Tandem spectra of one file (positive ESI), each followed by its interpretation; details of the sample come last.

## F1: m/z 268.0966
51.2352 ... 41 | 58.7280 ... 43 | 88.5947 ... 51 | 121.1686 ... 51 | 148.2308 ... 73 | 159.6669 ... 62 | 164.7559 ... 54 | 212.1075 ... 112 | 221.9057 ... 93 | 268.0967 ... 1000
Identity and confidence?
Best ion formula, uncertain: C16H14NO3+. This scan alone may not settle the call. Elutes at 6.4 min.

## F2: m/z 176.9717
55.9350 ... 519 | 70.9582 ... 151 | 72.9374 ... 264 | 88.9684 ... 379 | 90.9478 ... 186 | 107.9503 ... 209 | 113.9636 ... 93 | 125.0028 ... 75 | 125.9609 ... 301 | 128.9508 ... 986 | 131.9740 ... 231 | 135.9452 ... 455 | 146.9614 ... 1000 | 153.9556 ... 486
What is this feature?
Likely inorganic or metal-containing ion. (p = 0.80). Elutes at 0.1 min.

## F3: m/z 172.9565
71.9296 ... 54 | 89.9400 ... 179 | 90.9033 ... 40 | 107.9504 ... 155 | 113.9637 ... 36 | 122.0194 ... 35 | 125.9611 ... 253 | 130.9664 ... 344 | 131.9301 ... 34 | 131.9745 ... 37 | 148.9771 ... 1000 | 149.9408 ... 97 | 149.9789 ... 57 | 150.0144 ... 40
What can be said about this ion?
Likely inorganic or metal-containing ion. (p = 0.80). Elutes at 3.1 min.

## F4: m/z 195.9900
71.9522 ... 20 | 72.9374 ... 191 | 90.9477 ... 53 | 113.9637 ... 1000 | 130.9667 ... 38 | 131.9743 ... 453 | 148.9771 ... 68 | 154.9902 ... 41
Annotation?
Likely inorganic or metal-containing ion. (p = 0.80). Elutes at 12.0 min.

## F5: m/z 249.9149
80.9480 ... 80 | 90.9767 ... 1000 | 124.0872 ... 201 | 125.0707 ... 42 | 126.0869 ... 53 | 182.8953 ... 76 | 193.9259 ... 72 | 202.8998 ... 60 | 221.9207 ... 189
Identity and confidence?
Likely inorganic or metal-containing ion. (p = 0.80). Elutes at 11.8 min.

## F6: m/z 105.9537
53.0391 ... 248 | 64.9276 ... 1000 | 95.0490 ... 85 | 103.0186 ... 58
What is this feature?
Likely inorganic or metal-containing ion. This scan alone may not settle the call. (p = 0.78). Elutes at 6.5 min.

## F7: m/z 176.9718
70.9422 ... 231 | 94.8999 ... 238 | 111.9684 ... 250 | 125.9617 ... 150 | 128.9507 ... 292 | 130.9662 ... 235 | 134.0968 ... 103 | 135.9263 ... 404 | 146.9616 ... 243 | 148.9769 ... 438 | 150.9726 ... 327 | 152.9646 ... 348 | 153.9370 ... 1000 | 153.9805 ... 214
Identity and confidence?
Likely inorganic or metal-containing ion. (p = 0.80). Elutes at 11.9 min.

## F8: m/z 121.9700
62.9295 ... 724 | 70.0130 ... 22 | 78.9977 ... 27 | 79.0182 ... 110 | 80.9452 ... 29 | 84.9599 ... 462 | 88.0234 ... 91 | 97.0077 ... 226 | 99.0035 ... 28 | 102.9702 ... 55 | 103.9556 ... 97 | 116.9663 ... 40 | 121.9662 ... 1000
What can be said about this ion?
Likely inorganic or metal-containing ion. (p = 0.80). Elutes at 1.2 min.

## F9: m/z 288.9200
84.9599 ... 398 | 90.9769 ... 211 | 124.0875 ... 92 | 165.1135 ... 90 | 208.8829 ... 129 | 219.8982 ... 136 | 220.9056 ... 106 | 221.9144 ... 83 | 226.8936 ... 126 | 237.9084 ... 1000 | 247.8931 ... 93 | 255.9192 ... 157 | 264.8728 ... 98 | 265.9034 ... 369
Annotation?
Likely inorganic or metal-containing ion. (p = 0.80). Elutes at 12.0 min.

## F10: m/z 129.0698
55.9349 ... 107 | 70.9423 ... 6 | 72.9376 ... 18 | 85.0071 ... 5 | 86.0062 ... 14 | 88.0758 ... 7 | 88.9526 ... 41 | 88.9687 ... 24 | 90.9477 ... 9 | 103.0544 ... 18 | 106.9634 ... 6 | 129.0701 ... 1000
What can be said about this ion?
Best ion formula, uncertain: C10H9+. Another ion of the same compound would help confirm this. Elutes at 4.3 min.

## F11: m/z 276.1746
56.9631 ... 51 | 58.0656 ... 854 = C3H8N+ | 68.9208 ... 49 | 84.0809 ... 576 = C5H10N+ loss of C15H12 | 134.0469 ... 60 | 269.1945 ... 62 | 276.1740 ... 1000 = precursor
What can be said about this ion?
Best ion formula, uncertain: C20H22N+. This scan alone may not settle the call. (p = 0.74). Elutes at 4.0 min.

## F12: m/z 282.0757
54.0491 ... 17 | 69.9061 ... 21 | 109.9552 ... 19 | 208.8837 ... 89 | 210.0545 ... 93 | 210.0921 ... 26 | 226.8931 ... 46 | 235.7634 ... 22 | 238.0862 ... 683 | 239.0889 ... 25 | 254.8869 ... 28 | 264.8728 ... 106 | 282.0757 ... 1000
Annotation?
Precursor loses CO2 to 238.0862. Formula candidates: C16H12NO4+ (43% of fragment height). Assuming C16H12NO4+: main product ions: 238.0862 C15H12NO2+, 210.0545 C13H8NO2+. Elutes at 0.5 min.

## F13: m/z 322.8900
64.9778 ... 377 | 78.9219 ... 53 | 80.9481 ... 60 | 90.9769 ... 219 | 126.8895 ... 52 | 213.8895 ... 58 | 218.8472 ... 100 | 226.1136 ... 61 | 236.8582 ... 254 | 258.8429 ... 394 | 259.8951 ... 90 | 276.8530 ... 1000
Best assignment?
Likely inorganic or metal-containing ion. (p = 0.80). Elutes at 11.9 min.

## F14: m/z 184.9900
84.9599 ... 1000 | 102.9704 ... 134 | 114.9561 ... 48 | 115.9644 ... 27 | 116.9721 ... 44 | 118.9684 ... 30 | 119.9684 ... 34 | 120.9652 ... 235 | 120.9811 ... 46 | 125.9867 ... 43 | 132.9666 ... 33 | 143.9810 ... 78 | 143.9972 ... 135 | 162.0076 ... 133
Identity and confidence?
Likely inorganic or metal-containing ion. (p = 0.80). Elutes at 4.1 min.

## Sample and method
MS platform: Q Exactive
Preparation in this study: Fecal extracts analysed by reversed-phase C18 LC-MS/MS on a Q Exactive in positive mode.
This injection: run type: standard
Study: ONR Primary - Rat - fecal
MassIVE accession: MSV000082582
